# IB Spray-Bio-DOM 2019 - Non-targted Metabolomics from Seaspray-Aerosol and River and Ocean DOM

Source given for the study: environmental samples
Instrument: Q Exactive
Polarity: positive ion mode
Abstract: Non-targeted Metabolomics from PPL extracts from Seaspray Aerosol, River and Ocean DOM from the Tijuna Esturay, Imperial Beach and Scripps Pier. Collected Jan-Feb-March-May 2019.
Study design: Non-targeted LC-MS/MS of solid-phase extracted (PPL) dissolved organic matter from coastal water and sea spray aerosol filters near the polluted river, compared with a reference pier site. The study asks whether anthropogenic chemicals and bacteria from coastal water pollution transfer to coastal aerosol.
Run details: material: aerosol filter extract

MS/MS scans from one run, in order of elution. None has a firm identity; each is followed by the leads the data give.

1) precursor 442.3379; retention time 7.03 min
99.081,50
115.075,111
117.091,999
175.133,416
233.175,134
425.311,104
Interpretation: Tentatively PPG (7), CC(O)COC(C)COC(C)COC(C)COC(C)COC(C)COC(C)CO (C21H44O8, [M+NH4]+). Estimated probability 0.67.
Possible structures for C21H44O8 [M+NH4]+ (probability): PPG (7), CC(O)COC(C)COC(C)COC(C)COC(C)COC(C)COC(C)CO, p=0.67; CC(O)COCC(C)OCC(C)OCC(C)OCC(C)OCC(C)OCC(C)O, p=0.04; none of these, p=0.29
Peak assignments: 99.081 C6H11O+; 115.075 C6H11O2+; 117.091 C6H13O2+; 175.133 C9H19O3+; 233.175 C12H25O4+; 425.311 C21H45O8+

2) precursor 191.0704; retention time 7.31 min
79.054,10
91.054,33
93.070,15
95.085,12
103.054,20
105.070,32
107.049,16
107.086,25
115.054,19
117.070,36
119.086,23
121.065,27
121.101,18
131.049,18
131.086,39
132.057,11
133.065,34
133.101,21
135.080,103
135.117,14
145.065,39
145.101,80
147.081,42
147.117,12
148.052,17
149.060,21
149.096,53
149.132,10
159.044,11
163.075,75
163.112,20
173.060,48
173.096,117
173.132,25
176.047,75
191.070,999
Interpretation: Ion formula probably C11H11O3+. Estimated probability 0.82.
Peak assignments: 79.054 C6H7+; 91.054 C7H7+; 93.070 C7H9+; 103.054 C8H7+; 105.070 C8H9+; 107.049 C7H7O+; 107.086 C8H11+; 115.054 C9H7+; 117.070 C9H9+; 119.086 C9H11+; 121.065 C8H9O+; 131.049 C9H7O+; 133.065 C9H9O+; 135.080 C9H11O+; 145.065 C10H9O+; 147.081 C10H11O+; 148.052 C9H8O2+•; 149.060 C9H9O2+; 159.044 C10H7O2+; 163.075 C10H11O2+; 173.060 C11H9O2+; 176.047 C10H8O3+•; 191.070 precursor

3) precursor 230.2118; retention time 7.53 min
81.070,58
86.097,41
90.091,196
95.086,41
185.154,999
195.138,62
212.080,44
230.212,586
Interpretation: Likely formula C13H27NO2 ([M+H]+, ion C13H28NO2+). Estimated probability 0.84.
Possible structures for C13H27NO2 [M+H]+ (probability): CCCCCCCCC(=O)N(CC)CCO (in silico), p=0.11; 2-(dimethylamino)ethyl nonanoate, CCCCCCCCC(=O)OCCN(C)C, p=0.05; methyl 6-(dimethylamino)-3,3,5,5-tetramethylhexanoate, COC(=O)CC(C)(C)CC(C)(C)CN(C)C, p=0.04; none of these, p=0.80
Peak assignments: 81.070 C6H9+; 86.097 C5H12N+; 90.091 C4H12NO+; 95.086 C7H11+; 185.154 C11H21O2+; 230.212 precursor

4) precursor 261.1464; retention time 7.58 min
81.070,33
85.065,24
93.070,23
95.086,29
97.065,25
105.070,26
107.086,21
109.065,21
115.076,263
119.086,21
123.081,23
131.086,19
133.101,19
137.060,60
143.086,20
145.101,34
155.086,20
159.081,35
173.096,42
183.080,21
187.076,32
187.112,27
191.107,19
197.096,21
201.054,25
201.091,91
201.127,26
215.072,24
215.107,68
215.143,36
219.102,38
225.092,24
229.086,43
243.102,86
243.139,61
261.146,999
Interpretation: Likely formula C14H22O3 ([M+Na]+, ion C14H22NaO3+). Another ion of the same compound would help confirm this. Estimated probability 0.85.
Peak assignments: 81.070 C6H9+; 85.065 C5H9O+; 93.070 C7H9+; 95.086 C7H11+; 97.065 C6H9O+; 105.070 C8H9+; 107.086 C8H11+; 109.065 C7H9O+; 115.076 C6H11O2+; 119.086 C9H11+; 123.081 C8H11O+; 131.086 C10H11+; 133.101 C10H13+; 137.060 C8H9O2+; 143.086 C11H11+; 145.101 C11H13+; 155.086 C12H11+; 159.081 C11H11O+; 173.096 C12H13O+; 187.112 C13H15O+; 191.107 C12H15O2+; 201.127 C14H17O+; 261.146 precursor

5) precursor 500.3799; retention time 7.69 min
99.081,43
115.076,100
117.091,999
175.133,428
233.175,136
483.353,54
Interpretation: Likely PPG (8), CC(O)COC(C)COC(C)COC(C)COC(C)COC(C)COC(C)COC(C)CO (C24H50O9, [M+NH4]+). Class: Organooxygen compounds. Estimated probability 0.77.
Possible structures for C24H50O9 [M+NH4]+ (probability): PPG (8), CC(O)COC(C)COC(C)COC(C)COC(C)COC(C)COC(C)COC(C)CO, p=0.77; OCCCOCCCOCCCOCCCOCCCOCCCOCCCOCCCO, p=0.05; CC(O)COC(C)COC(C)COC(C)COCC(C)OCC(C)OCC(C)OCC(C)O, p=0.04; none of these, p=0.14
Peak assignments: 99.081 C6H11O+; 115.076 C6H11O2+; 117.091 C6H13O2+; 175.133 C9H19O3+; 233.175 C12H25O4+; 483.353 C24H51O9+

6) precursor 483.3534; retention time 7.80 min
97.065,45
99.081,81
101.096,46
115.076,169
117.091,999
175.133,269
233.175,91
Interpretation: Likely PPG (8), CC(O)COC(C)COC(C)COC(C)COC(C)COC(C)COC(C)COC(C)CO or a close isomer (C24H50O9, [M+H]+). Estimated probability 0.89.
Possible structures for C24H50O9 [M+H]+ (probability): PPG (8), CC(O)COC(C)COC(C)COC(C)COC(C)COC(C)COC(C)COC(C)CO, p=0.32; CC(O)COC(C)COC(C)COC(C)COCC(C)OCC(C)OCC(C)OCC(C)O, p=0.06; none of these, p=0.62
Peak assignments: 97.065 C6H9O+; 99.081 C6H11O+; 101.096 C6H13O+; 115.076 C6H11O2+; 117.091 C6H13O2+; 175.133 C9H19O3+; 233.175 C12H25O4+

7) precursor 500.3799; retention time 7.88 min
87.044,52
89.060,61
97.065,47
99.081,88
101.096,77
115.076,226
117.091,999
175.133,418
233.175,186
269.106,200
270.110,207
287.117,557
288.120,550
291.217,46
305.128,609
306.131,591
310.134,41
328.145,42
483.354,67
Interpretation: Likely PPG (8), CC(O)COC(C)COC(C)COC(C)COC(C)COC(C)COC(C)COC(C)CO or a close isomer (C24H50O9, [M+NH4]+).

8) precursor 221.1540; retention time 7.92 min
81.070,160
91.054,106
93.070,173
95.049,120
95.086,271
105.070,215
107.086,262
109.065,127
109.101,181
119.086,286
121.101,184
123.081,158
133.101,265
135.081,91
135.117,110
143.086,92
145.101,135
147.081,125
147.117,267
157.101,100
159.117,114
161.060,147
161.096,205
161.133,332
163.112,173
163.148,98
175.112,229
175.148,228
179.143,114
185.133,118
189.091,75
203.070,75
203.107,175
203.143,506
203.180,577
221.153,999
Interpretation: Composition C14H21O2+; not identified further. Estimated probability 0.99.
Peak assignments: 81.070 C6H9+; 91.054 C7H7+; 93.070 C7H9+; 95.049 C6H7O+; 95.086 C7H11+; 105.070 C8H9+; 107.086 C8H11+; 109.065 C7H9O+; 109.101 C8H13+; 119.086 C9H11+; 123.081 C8H11O+; 133.101 C10H13+; 135.081 C9H11O+; 135.117 C10H15+; 143.086 C11H11+; 145.101 C11H13+; 147.081 C10H11O+; 147.117 C11H15+; 157.101 C12H13+; 159.117 C12H15+; 161.096 C11H13O+; 161.133 C12H17+; 163.112 C11H15O+; 163.148 C12H19+; 175.112 C12H15O+; 175.148 C13H19+; 179.143 C12H19O+; 185.133 C14H17+; 203.143 C14H19O+; 221.153 precursor

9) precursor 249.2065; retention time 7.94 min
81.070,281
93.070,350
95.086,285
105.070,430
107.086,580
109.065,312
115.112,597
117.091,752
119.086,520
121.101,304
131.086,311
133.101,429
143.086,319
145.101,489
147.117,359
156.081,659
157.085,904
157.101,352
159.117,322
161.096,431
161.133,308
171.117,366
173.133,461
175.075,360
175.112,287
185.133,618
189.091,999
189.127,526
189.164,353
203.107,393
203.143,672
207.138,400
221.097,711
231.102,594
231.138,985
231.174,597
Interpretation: Ion formula probably C13H29O4+. This scan alone may not settle the call.

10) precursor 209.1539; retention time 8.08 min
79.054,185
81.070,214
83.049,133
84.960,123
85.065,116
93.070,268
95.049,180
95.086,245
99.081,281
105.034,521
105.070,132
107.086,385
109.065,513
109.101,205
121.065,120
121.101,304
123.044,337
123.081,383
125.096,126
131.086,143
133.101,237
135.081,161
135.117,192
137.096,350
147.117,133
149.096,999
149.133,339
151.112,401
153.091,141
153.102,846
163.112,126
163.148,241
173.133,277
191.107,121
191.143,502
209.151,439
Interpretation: Likely formula C13H20O2 ([M+H]+, ion C13H21O2+). Estimated probability 0.84.
Peak assignments: 79.054 C6H7+; 81.070 C6H9+; 83.049 C5H7O+; 85.065 C5H9O+; 93.070 C7H9+; 95.049 C6H7O+; 95.086 C7H11+; 99.081 C6H11O+; 105.034 C7H5O+; 105.070 C8H9+; 107.086 C8H11+; 109.065 C7H9O+; 109.101 C8H13+; 121.065 C8H9O+; 123.044 C7H7O2+; 123.081 C8H11O+; 125.096 C8H13O+; 131.086 C10H11+; 133.101 C10H13+; 135.081 C9H11O+; 135.117 C10H15+; 137.096 C9H13O+; 147.117 C11H15+; 149.096 C10H13O+; 149.133 C11H17+; 151.112 C10H15O+; 153.091 C9H13O2+; 163.112 C11H15O+; 163.148 C12H19+; 173.133 C13H17+; 191.143 C13H19O+; 209.151 precursor

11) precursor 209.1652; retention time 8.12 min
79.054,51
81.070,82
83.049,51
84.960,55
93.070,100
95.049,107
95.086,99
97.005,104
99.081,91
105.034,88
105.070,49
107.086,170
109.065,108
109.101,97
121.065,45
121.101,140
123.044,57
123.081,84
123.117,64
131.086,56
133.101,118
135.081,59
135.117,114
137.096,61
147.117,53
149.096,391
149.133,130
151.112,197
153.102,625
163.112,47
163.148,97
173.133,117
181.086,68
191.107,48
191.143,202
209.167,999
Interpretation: Precursor loses C4H8 to 153.102. Fragments with one fitting formula: 163.148 C12H19+, 163.112 C11H15O+, 153.102 C8H13N2O+, 151.112 C10H15O+, 149.133 C11H17+, 149.096 C10H13O+, 147.117 C11H15+, 137.096 C9H13O+, 135.117 C10H15+, 135.081 C9H11O+, 133.101 C10H13+, 123.117 C9H15+, 123.081 C8H11O+, 121.065 C8H9O+, 109.101 C8H13+, 109.065 C7H9O+, 107.086 C8H11+, 105.070 C8H9+, 99.081 C6H11O+, 95.086 C7H11+, 95.049 C6H7O+, 93.070 C7H9+, 83.049 C5H7O+, 81.070 C6H9+, 79.054 C6H7+.

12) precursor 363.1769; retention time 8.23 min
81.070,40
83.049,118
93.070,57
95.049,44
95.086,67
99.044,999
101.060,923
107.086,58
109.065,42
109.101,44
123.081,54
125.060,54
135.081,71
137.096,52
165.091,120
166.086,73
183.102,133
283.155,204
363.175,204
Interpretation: Formula candidates: C15H27N2O8+ (100% of fragment height); C16H31N2O3S2+ (100% of fragment height). Fragments with one fitting formula: 165.091 C10H13O2+, 137.096 C9H13O+, 135.081 C9H11O+, 125.060 C7H9O2+, 123.081 C8H11O+, 107.086 C8H11+, 101.060 C5H9O2+, 99.044 C5H7O2+, 95.086 C7H11+, 93.070 C7H9+, 83.049 C5H7O+.

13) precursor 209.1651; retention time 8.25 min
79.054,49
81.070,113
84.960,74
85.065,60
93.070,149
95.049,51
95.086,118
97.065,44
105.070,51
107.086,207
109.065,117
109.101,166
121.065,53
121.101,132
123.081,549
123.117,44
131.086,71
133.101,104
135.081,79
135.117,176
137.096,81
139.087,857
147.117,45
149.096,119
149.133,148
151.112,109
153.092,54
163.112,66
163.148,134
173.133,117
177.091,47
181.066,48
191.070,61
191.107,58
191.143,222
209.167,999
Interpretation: Formula candidates: C12H21N2O+ (87% of fragment height). Assuming C12H21N2O+: assigned ions: 163.112 C11H15O+, 151.112 C10H15O+, 149.133 C11H17+, 149.096 C10H13O+, 147.117 C11H15+, 139.087 C7H11N2O+, 137.096 C9H13O+, 135.117 C10H15+, 135.081 C9H11O+, 133.101 C10H13+, 131.086 C10H11+, 123.117 C9H15+, 123.081 C8H11O+, 121.065 C8H9O+, 109.101 C8H13+, 109.065 C7H9O+, 107.086 C8H11+, 105.070 C8H9+, 97.065 C6H9O+, 95.086 C7H11+, 95.049 C6H7O+, 93.070 C7H9+, 85.065 C5H9O+, 81.070 C6H9+, 79.054 C6H7+.

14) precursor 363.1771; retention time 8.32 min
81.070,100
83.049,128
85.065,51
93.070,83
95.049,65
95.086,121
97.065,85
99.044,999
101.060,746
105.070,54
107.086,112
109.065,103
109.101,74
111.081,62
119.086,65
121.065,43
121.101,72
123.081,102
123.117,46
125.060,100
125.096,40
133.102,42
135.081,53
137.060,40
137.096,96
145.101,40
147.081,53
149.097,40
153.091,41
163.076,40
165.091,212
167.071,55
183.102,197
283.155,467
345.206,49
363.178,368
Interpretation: Ion formula probably C18H28NaO6+. Another ion of the same compound would help confirm this. Estimated probability 0.56.
Peak assignments: 81.070 C6H9+; 83.049 C5H7O+; 85.065 C5H9O+; 93.070 C7H9+; 95.049 C6H7O+; 95.086 C7H11+; 97.065 C6H9O+; 99.044 C5H7O2+; 101.060 C5H9O2+; 105.070 C8H9+; 107.086 C8H11+; 109.065 C7H9O+; 109.101 C8H13+; 111.081 C7H11O+; 119.086 C9H11+; 121.065 C8H9O+; 123.081 C8H11O+; 123.117 C9H15+; 125.060 C7H9O2+; 125.096 C8H13O+; 133.102 C10H13+; 135.081 C9H11O+; 137.060 C8H9O2+; 137.096 C9H13O+; 145.101 C11H13+; 147.081 C10H11O+; 149.097 C10H13O+; 153.091 C9H13O2+; 163.076 C10H11O2+; 165.091 C10H13O2+; 167.071 C9H11O3+; 183.102 C10H15O3+; 283.155 C15H23O5+; 363.178 precursor

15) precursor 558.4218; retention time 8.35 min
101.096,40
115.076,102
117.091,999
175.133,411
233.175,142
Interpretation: Tentatively PPG (9), CC(O)COC(C)COC(C)COC(C)COC(C)COC(C)COC(C)COC(C)COC(C)CO (C27H56O10, [M+NH4]+). Class: Organooxygen compounds. Estimated probability 0.67.
Possible structures for C27H56O10 [M+NH4]+ (probability): PPG (9), CC(O)COC(C)COC(C)COC(C)COC(C)COC(C)COC(C)COC(C)COC(C)CO, p=0.67; none of these, p=0.33
Peak assignments: 101.096 C6H13O+; 115.076 C6H11O2+; 117.091 C6H13O2+; 175.133 C9H19O3+; 233.175 C12H25O4+

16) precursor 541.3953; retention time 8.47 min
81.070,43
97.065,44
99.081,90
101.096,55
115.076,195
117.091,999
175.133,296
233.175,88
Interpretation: Tentatively PPG (9), CC(O)COC(C)COC(C)COC(C)COC(C)COC(C)COC(C)COC(C)COC(C)CO (C27H56O10, [M+H]+). Class: Organooxygen compounds. Estimated probability 0.66.
Possible structures for C27H56O10 [M+H]+ (probability): PPG (9), CC(O)COC(C)COC(C)COC(C)COC(C)COC(C)COC(C)COC(C)COC(C)CO, p=0.66; none of these, p=0.34
Peak assignments: 81.070 C6H9+; 97.065 C6H9O+; 99.081 C6H11O+; 101.096 C6H13O+; 115.076 C6H11O2+; 117.091 C6H13O2+; 175.133 C9H19O3+; 233.175 C12H25O4+
